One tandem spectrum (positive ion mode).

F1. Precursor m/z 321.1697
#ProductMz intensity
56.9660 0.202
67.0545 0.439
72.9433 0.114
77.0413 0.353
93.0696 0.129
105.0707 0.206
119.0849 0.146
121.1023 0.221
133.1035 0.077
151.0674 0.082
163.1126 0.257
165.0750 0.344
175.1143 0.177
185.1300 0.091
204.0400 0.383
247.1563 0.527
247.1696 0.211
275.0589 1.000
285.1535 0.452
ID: Mass differences fit C2H2O3 to 247.1696, C6H10O4 to 175.1143. By mass alone: 163.1126 C11H15O+, 121.1023 C9H13+, 105.0707 C8H9+, 93.0696 C7H9+, 67.0545 C5H7+. RT = 1184 s

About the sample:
Source given for the study: vinegar
Instrument: Agilent 5977B,  TripleTOF5600
Material: commercial vinegar
Study: Comprehensive Metabolomic Comparison of Five Cereal Vinegars Using Non-Targeted and Chemical Isotope Labeling LC-MS Analysis
